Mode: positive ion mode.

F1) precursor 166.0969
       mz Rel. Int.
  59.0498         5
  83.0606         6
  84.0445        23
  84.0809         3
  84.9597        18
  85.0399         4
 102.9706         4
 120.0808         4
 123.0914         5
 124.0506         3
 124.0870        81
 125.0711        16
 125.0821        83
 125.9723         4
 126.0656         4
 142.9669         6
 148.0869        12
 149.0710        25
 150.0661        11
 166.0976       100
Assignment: Composition C8H12N3O+; not identified further. Eluted at 6.1 min.
Peak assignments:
59.0498 C3H7O+
83.0606 C4H7N2+
84.0445 C4H6NO+
84.0809 C5H10N+
85.0399 C3H5N2O+
123.0914 C7H11N2+
124.0506 C5H6N3O+
124.0870 C6H10N3+
125.0711 C6H9N2O+
126.0656 C5H8N3O+
148.0869 C8H10N3+
149.0710 C8H9N2O+
150.0661 C7H8N3O+
166.0976 C8H12N3O+ (precursor)

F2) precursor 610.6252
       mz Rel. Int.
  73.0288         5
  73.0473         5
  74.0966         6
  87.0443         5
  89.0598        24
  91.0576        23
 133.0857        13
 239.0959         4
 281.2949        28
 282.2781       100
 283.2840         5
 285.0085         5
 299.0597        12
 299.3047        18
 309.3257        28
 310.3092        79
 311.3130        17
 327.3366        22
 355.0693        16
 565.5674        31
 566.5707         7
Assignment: Neutral losses: C2H7N to 565.5674. By mass alone: 89.0598 C4H9O2+, 74.0966 C4H12N+. Eluted at 6.1 min.

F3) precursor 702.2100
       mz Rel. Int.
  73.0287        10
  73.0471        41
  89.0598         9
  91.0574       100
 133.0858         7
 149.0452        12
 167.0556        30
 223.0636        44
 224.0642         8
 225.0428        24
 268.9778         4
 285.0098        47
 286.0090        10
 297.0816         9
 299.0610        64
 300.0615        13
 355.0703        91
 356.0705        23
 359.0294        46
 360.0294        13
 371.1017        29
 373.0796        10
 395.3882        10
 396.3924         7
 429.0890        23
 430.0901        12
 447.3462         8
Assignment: Likely siloxane background ion. Eluted at 6.0 min.

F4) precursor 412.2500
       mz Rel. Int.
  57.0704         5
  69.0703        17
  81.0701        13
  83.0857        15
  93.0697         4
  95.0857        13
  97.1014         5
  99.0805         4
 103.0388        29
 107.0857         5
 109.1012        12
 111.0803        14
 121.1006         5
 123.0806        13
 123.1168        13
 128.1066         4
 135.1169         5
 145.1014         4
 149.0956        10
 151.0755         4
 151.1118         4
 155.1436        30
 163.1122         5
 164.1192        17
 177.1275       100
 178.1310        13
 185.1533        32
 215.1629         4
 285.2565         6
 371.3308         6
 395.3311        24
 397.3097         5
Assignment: By mass alone: 155.1436 C10H19O+, 135.1169 C10H15+, 123.1168 C9H15+, 109.1012 C8H13+, 103.0388 C4H7O3+, 95.0857 C7H11+, 83.0857 C6H11+, 81.0701 C6H9+, 69.0703 C5H9+, 57.0704 C4H9+. Ranked ion formulas (unconfirmed): C22H38NO4S+ (87% of fragment height); C25H34NO4+ (87% of fragment height). Eluted at 6.0 min.

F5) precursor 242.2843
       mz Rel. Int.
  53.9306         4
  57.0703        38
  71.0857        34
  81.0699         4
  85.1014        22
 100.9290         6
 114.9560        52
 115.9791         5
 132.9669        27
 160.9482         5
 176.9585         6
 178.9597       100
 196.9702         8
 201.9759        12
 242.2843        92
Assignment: Composition C16H36N+; not identified further. Some main peaks are unassigned, so the spectrum may be mixed. Eluted at 6.2 min.

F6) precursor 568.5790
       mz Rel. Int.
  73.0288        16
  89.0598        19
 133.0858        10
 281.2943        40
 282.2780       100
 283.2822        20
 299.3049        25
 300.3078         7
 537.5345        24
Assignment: [M+NH4]+ of C35H70N2O2; a weak lead is N-[2-(hexadecanoylamino)ethyl]heptadecanamide, CCCCCCCCCCCCCCCCC(=O)NCCNC(=O)CCCCCCCCCCCCCCC or something close to it. Eluted at 6.0 min.
Structure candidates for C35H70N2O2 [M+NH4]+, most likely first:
N-[2-(hexadecanoylamino)ethyl]heptadecanamide, CCCCCCCCCCCCCCCCC(=O)NCCNC(=O)CCCCCCCCCCCCCCC 0.59
not listed 0.41
Peak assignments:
73.0288 C3H5O2+
281.2943 C18H37N2+
282.2780 C18H36NO+
299.3049 C18H39N2O+
537.5345 C34H69N2O2+

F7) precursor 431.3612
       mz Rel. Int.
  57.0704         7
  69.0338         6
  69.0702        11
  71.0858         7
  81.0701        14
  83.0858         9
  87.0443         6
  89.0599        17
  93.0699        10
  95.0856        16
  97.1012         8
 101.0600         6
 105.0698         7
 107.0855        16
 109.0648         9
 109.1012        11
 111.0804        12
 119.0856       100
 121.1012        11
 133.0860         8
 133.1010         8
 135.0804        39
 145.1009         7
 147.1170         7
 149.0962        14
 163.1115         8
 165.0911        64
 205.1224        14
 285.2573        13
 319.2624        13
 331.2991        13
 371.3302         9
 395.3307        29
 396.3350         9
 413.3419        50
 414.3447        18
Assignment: Ion C27H47N2O2+, likely [M+H]+ of C27H46N2O2; structure open. A better scan would help confirm this. Eluted at 6.0 min.
Structure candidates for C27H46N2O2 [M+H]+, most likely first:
CCCCCCCCCCCCCCCCCC(=O)NCCNC(=O)c1ccccc1 (in silico) 0.16
not listed 0.84
Peak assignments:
57.0704 C4H9+
69.0338 C4H5O+
69.0702 C5H9+
71.0858 C5H11+
81.0701 C6H9+
83.0858 C6H11+
87.0443 C4H7O2+
93.0699 C7H9+
95.0856 C7H11+
97.1012 C7H13+
101.0600 C5H9O2+
105.0698 C8H9+
107.0855 C8H11+
109.0648 C7H9O+
109.1012 C8H13+
111.0804 C7H11O+
119.0856 C9H11+
133.1010 C10H13+
135.0804 C9H11O+
145.1009 C11H13+
147.1170 C11H15+
149.0962 C10H13O+
163.1115 C11H15O+
165.0911 C10H13O2+
205.1224 C13H17O2+
285.2573 C21H33+
319.2624 C21H35O2+
331.2991 C23H39O+
371.3302 C26H43O+

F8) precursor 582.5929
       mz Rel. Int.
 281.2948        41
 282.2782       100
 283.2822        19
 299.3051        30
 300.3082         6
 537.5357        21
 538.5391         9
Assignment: Tentative composition C36H76N3O2+. Eluted at 6.0 min.
Structure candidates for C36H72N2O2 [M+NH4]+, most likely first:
N-[2-(hexadecanoylamino)ethyl]octadecanamide, CCCCCCCCCCCCCCCCCC(=O)NCCNC(=O)CCCCCCCCCCCCCCC 0.16
not listed 0.84
Peak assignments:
281.2948 C18H37N2+
282.2782 C18H36NO+
299.3051 C18H39N2O+
537.5357 C34H69N2O2+

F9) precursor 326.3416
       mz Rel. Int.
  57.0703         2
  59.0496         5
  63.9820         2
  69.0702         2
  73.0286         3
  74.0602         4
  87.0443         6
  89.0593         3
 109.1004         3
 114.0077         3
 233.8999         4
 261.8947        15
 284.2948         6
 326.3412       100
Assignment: Composition C21H44NO+; not identified further. A better scan would help confirm this. Eluted at 6.0 min.

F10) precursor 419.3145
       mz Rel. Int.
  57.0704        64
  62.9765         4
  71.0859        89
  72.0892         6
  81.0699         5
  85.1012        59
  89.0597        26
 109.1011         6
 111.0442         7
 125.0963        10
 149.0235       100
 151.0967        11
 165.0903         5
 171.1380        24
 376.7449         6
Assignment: Ion C26H43O4+, likely [M+H]+ of C26H42O4; structure open. Likely class: Benzene and substituted derivatives. Eluted at 6.1 min.
Structure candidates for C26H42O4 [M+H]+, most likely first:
Diisononyl phthalate, CC(C)CCCCCCOC(=O)c1ccccc1C(=O)OCCCCCCC(C)C 0.30
Bis(3,5,5-trimethylhexyl) phthalate, CC(CCOC(=O)c1ccccc1C(=O)OCCC(C)CC(C)(C)C)CC(C)(C)C 0.05
bis(2,4-dimethylheptyl) benzene-1,2-dicarboxylate, CCCC(C)CC(C)COC(=O)c1ccccc1C(=O)OCC(C)CC(C)CCC 0.03
not listed 0.62
Peak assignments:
57.0704 C4H9+
71.0859 C5H11+
81.0699 C6H9+
85.1012 C6H13+
109.1011 C8H13+
111.0442 C6H7O2+
125.0963 C8H13O+
149.0235 C8H5O3+
151.0967 C6H15O4+
165.0903 C10H13O2+
171.1380 C10H19O2+

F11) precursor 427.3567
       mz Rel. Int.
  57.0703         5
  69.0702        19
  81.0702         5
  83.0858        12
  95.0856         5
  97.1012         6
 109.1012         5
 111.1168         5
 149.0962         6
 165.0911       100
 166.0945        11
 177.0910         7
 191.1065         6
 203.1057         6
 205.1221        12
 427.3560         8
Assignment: Ion C29H47O2+, likely [M+H]+ of C29H46O2; structure open. Likely class: Prenol lipids. Eluted at 6.1 min.
Structure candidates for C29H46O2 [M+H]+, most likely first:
CC(C)=CCCC(C)=CCCC(C)CCCC1(C)CCc2c(C)c(O)c(C)c(C)c2O1 0.49
not listed 0.51
Peak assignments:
57.0703 C4H9+
69.0702 C5H9+
81.0702 C6H9+
83.0858 C6H11+
95.0856 C7H11+
97.1012 C7H13+
109.1012 C8H13+
111.1168 C8H15+
149.0962 C10H13O+
165.0911 C10H13O2+
177.0910 C11H13O2+
191.1065 C12H15O2+
203.1057 C13H15O2+
205.1221 C13H17O2+
427.3560 C29H47O2+ (precursor)

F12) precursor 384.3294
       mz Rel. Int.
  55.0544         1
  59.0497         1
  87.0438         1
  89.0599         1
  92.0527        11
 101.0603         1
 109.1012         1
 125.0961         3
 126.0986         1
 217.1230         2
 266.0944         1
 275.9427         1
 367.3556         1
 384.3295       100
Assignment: By mass alone: 109.1012 C8H13+, 89.0599 C4H9O2+, 87.0438 C4H7O2+, 59.0497 C3H7O+. Ranked ion formulas (unconfirmed): C23H46NOS+ (51% of fragment height). Eluted at 6.0 min.

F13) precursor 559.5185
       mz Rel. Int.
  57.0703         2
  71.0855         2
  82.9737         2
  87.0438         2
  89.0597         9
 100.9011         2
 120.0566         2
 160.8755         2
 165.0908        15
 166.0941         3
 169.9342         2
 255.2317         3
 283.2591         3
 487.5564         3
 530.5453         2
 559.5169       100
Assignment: Tentative composition C34H68N2NaO2+. Another ion of the same compound would help confirm this. Eluted at 6.0 min.
Peak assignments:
57.0703 C4H9+
71.0855 C5H11+
87.0438 C4H7O2+
120.0566 C8H8O+•
165.0908 C10H13O2+
255.2317 C16H31O2+
559.5169 C34H68N2NaO2+ (precursor)

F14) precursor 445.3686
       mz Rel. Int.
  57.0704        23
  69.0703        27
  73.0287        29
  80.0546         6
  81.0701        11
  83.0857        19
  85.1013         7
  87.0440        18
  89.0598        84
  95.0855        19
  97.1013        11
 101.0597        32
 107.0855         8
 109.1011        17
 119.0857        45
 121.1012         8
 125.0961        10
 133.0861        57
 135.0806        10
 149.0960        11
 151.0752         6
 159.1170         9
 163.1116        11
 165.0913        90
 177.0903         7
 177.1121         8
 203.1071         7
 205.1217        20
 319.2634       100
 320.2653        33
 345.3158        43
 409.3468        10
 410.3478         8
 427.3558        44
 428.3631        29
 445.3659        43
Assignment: Ion C29H49O3+, likely [M+H]+ of C29H48O3; structure open. Eluted at 6.1 min.
Peak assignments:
57.0704 C4H9+
69.0703 C5H9+
73.0287 C3H5O2+
81.0701 C6H9+
83.0857 C6H11+
85.1013 C6H13+
87.0440 C4H7O2+
95.0855 C7H11+
97.1013 C7H13+
101.0597 C5H9O2+
107.0855 C8H11+
109.1011 C8H13+
119.0857 C9H11+
125.0961 C8H13O+
135.0806 C9H11O+
149.0960 C10H13O+
151.0752 C9H11O2+
159.1170 C12H15+
163.1116 C11H15O+
165.0913 C10H13O2+
177.0903 C11H13O2+
203.1071 C13H15O2+
205.1217 C13H17O2+
319.2634 C21H35O2+
345.3158 C24H41O+
409.3468 C29H45O+
427.3558 C29H47O2+
428.3631 C29H48O2+•
445.3659 C29H49O3+ (precursor)

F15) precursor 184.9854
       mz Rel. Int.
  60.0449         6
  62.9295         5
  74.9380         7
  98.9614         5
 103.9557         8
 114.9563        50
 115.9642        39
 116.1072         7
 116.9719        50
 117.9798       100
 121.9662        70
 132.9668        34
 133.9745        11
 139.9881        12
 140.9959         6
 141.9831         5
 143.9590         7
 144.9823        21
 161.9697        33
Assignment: Likely inorganic or metal-containing ion. Eluted at 6.1 min.

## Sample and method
Organism: Rattus norvegicus
Instrument: Q Exactive
Study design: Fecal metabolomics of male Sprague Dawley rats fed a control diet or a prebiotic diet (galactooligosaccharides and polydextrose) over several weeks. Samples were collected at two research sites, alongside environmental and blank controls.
Run details: material: feces
Dataset: ONR RatStudy
